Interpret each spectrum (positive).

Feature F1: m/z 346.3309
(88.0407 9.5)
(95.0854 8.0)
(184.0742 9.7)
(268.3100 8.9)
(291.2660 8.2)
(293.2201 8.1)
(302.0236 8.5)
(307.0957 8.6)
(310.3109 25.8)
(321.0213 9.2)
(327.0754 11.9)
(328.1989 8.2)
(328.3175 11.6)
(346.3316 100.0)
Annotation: Losses from the precursor: 2 H2O to 310.3109. Fragments with one fitting formula: 95.0854 C7H11+. Elutes at 6.0 min.

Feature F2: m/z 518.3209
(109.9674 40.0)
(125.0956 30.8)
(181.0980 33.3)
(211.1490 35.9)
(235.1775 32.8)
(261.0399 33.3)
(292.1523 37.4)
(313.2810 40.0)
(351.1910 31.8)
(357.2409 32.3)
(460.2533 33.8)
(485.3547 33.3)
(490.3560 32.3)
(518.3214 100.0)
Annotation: Ion formula probably C24H50NNaO7P+. A better scan would help confirm this. Elutes at 6.1 min.

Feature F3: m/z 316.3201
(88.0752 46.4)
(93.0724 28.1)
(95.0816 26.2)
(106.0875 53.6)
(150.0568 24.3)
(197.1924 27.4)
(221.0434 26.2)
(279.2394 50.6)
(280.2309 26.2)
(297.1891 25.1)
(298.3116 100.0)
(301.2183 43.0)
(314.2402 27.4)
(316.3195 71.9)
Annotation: Ion formula probably C19H42NO2+. Much of the strong signal is not assigned to this ion. Elutes at 6.1 min.

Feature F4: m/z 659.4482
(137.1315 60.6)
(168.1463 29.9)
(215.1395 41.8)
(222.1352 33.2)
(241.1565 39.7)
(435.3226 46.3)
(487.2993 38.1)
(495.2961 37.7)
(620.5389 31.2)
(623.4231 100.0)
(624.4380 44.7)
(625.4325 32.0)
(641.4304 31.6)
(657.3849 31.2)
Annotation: Unassigned. Elutes at 6.2 min.

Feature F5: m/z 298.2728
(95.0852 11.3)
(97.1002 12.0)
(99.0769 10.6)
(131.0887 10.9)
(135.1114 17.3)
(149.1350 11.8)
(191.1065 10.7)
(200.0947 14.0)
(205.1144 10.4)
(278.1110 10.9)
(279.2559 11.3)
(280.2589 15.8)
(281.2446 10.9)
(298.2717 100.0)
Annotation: Composition C18H36NO2+; not identified further. Elutes at 6.5 min.

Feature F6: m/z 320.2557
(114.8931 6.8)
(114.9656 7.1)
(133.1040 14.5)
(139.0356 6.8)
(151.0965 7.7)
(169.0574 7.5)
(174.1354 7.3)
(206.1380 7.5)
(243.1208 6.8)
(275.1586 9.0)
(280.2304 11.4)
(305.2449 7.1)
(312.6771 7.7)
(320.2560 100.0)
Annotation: Composition C18H35NNaO2+; not identified further. This ion alone may not settle the call. Elutes at 6.5 min.

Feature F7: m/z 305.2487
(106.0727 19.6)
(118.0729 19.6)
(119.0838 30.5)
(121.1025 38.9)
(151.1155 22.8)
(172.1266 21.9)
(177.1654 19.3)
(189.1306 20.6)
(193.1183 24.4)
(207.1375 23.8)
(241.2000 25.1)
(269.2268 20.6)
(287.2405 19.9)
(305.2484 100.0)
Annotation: Ion formula probably C20H33O2+. Much of the strong signal is not assigned to this ion. Elutes at 6.5 min.

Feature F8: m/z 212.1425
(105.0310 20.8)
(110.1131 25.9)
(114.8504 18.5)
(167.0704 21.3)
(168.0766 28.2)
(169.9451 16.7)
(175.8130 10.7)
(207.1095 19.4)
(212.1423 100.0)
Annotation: Ion formula probably C15H18N+. A better scan would help confirm this. Much of the strong signal is not assigned to this ion. Elutes at 6.6 min.

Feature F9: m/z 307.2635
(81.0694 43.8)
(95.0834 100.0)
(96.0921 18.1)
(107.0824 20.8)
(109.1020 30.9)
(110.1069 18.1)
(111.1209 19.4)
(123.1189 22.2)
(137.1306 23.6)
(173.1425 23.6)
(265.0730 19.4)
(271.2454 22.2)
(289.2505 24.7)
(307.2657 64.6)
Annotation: Fragments with one fitting formula: 109.1020 C8H13+, 81.0694 C6H9+. Elutes at 6.7 min.

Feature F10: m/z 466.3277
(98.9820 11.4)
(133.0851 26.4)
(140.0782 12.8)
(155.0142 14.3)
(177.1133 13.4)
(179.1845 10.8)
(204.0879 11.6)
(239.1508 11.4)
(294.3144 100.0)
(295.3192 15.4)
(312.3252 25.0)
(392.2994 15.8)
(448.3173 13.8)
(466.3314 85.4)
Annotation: Likely formula C23H48NO6P ([M+H]+, ion C23H49NO6P+). Class: Glycerophospholipids. Elutes at 6.8 min.
Assigned peaks: m/z 239.1508 C13H21NO3+• | m/z 294.3144 C20H40N+ | m/z 312.3252 C20H42NO+ | m/z 448.3173 C23H47NO5P+ loss of H2O | m/z 466.3314 C23H49NO6P+ (precursor)

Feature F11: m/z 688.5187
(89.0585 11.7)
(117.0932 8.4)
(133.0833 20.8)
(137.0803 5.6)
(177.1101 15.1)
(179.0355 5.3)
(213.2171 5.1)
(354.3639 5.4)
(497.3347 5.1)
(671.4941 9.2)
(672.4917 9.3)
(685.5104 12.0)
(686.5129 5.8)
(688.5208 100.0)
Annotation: Ion formula probably C34H74NO12+. Elutes at 6.8 min.

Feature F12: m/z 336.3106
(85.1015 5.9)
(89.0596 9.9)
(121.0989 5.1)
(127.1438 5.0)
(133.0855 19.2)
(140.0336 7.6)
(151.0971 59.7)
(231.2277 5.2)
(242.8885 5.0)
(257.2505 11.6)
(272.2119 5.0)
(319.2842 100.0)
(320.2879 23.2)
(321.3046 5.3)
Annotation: [M+NH4]+ of C18H38O4; a weak lead is Triethylene Glycol Monododecyl Ether, CCCCCCCCCCCCOCCOCCOCCO or something close to it. Class: Organooxygen compounds. A better scan would help confirm this. Elutes at 6.9 min.
Assigned peaks: m/z 85.1015 C6H13+ | m/z 151.0971 C6H15O4+ | m/z 319.2842 C18H39O4+ loss of NH3
Ranked candidates for C18H38O4 [M+NH4]+: 0.61 Triethylene Glycol Monododecyl Ether, CCCCCCCCCCCCOCCOCCOCCO | 0.06 2-[2-[2-(10-methylundecoxy)ethoxy]ethoxy]ethanol, CC(C)CCCCCCCCCOCCOCCOCCO | 0.04 2-[2-[2-(3-methylundecoxy)ethoxy]ethoxy]ethanol, CCCCCCCCC(C)CCOCCOCCOCCO | 0.03 2-[2-[2-(9-methylundecoxy)ethoxy]ethoxy]ethanol, CCC(C)CCCCCCCCOCCOCCOCCO | 0.26 something else

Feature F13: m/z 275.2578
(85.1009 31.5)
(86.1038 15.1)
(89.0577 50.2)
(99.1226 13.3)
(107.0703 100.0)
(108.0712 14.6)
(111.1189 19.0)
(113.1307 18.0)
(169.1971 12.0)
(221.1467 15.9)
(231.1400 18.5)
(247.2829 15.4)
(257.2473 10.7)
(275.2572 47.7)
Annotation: Ion formula probably C16H35O3+. A better scan would help confirm this. Much of the strong signal is not assigned to this ion. Elutes at 6.9 min.

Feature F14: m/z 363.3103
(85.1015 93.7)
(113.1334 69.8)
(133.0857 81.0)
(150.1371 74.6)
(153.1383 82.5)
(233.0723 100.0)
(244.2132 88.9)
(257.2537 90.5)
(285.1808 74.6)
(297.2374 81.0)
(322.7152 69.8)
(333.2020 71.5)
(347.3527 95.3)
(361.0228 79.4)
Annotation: Ion formula probably C20H43O5+. Much of the strong signal is not assigned to this ion. Elutes at 6.9 min.

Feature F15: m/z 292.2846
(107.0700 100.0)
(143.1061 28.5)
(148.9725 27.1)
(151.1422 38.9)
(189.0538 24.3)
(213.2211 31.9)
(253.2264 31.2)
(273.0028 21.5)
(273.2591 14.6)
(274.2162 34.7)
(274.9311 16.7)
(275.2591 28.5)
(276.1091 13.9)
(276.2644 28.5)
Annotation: Composition C16H38NO3+; not identified further. A better scan would help confirm this. Elutes at 6.9 min.

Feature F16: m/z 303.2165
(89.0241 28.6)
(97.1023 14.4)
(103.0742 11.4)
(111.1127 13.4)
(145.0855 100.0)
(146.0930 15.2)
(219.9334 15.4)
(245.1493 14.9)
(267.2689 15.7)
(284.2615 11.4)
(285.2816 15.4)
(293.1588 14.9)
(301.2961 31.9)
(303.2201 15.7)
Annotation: Likely formula C16H30O5 ([M+H]+, ion C16H31O5+). A better scan would help confirm this. Elutes at 7.0 min.
Assigned peaks: m/z 89.0241 C3H5O3+ | m/z 97.1023 C7H13+ | m/z 103.0742 C5H11O2+ | m/z 145.0855 C7H13O3+
Ranked candidates for C16H30O5 [M+H]+: 0.40 dibutyl 2-butoxybutanedioate, CCCCOC(=O)CC(OCCCC)C(=O)OCCCC | 0.12 bis(2-methylpropyl) 2-(2-methylpropoxy)butanedioate, CC(C)COC(=O)CC(OCC(C)C)C(=O)OCC(C)C | 0.48 something else

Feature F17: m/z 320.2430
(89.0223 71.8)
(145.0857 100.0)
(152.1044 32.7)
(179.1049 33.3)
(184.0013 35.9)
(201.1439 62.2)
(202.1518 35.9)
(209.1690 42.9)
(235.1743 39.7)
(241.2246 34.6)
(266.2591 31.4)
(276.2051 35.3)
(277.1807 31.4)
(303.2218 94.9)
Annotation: Ion formula probably C16H34NO5+. Much of the strong signal is not assigned to this ion. Elutes at 7.0 min.

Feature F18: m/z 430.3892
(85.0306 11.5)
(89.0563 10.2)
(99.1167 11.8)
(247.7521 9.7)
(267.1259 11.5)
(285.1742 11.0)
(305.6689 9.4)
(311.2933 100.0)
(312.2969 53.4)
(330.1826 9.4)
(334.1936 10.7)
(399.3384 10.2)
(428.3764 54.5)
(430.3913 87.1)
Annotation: Ion formula probably C25H52NO4+. Elutes at 7.0 min.

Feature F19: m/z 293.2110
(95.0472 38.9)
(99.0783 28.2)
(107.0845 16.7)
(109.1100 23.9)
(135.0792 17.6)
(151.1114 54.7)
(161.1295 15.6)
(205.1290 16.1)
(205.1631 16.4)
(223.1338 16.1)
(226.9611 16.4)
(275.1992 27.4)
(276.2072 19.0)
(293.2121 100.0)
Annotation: Likely formula C18H28O3 ([M+H]+, ion C18H29O3+). Much of the strong signal is not assigned to this ion. Elutes at 7.0 min.

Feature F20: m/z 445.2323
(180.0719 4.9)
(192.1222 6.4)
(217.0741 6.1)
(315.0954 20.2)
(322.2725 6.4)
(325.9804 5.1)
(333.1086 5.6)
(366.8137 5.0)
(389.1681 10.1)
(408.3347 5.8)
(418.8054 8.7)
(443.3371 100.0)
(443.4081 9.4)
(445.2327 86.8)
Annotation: Ion formula probably C20H39NaO7P+. A better scan would help confirm this. Elutes at 7.0 min.

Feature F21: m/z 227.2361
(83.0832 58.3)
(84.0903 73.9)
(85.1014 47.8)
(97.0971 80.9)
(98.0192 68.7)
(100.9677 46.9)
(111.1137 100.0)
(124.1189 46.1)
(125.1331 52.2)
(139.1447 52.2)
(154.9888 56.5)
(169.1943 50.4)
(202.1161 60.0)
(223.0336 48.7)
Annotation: Ion formula probably C15H31O+. The call may need more than this one scan. Much of the strong signal is not assigned to this ion. Elutes at 7.2 min.

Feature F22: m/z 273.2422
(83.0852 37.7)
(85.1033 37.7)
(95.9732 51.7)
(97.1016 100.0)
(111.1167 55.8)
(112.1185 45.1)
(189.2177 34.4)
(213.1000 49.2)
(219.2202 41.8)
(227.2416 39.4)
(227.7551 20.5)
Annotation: [M+H]+ of C16H32O3; a weak lead is hydroxyhexadecanoate, CCCCCCCCCCCCCCC(O)C(=O)O or something close to it. Elutes at 7.2 min.

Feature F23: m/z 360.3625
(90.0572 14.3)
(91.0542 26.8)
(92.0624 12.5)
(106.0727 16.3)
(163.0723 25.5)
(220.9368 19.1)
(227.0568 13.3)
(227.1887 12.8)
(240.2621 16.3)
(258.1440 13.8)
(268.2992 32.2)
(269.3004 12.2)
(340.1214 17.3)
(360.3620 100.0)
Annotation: [M]+ of C25H46N; a weak lead is Cetalkonium, CCCCCCCCCCCCCCCC[N+](C)(C)Cc1ccccc1 or something close to it. Elutes at 7.2 min.

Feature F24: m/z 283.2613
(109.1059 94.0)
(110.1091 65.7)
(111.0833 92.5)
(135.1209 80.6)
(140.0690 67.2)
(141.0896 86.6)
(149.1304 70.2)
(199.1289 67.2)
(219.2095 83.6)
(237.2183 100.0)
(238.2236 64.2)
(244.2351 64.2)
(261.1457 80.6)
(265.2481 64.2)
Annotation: Losses from the precursor: C2H6O to 237.2183. Elutes at 7.3 min.

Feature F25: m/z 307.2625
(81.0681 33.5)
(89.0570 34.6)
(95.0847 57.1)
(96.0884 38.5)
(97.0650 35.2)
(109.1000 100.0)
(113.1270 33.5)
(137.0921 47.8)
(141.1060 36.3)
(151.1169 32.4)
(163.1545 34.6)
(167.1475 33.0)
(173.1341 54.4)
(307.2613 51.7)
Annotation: Composition C20H35O2+; not identified further. Much of the strong signal is not assigned to this ion. Elutes at 7.3 min.

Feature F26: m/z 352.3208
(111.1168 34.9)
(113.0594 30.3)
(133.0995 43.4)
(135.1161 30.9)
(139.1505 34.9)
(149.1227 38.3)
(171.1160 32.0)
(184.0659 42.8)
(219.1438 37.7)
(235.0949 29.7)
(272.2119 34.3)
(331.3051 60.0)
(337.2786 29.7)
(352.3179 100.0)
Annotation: Ion formula probably C22H42NO2+. Much of the strong signal is not assigned to this ion. Elutes at 7.4 min.

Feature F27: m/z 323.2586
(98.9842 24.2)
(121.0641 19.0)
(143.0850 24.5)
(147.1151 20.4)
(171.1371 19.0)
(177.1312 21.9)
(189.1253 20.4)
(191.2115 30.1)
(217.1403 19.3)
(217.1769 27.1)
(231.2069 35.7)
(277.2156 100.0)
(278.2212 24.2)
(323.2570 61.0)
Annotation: Ion formula probably C20H35O3+. Much of the strong signal is not assigned to this ion. Elutes at 7.5 min.

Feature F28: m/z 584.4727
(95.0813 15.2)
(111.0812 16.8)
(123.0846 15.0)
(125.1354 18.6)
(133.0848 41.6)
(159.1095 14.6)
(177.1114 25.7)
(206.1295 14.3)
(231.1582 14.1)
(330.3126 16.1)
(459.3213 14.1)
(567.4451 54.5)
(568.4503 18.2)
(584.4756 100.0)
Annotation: [M+NH4]+ of C30H62O9; a weak lead is CCCCCCCCCCCCCCOCCOCCOCCOCCOCCOCCOCCOCCO or something close to it. Elutes at 7.6 min.

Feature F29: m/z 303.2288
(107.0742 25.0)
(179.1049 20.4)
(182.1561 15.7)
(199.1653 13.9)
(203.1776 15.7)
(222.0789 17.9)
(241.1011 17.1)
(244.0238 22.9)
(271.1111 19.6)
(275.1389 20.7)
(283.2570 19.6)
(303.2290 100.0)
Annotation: Composition C18H32NaO2+; not identified further. This ion alone may not settle the call. Much of the strong signal is not assigned to this ion. Elutes at 7.6 min.

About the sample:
Organism listed for the study: Homo sapiens
Acquired on: maXis
Preparation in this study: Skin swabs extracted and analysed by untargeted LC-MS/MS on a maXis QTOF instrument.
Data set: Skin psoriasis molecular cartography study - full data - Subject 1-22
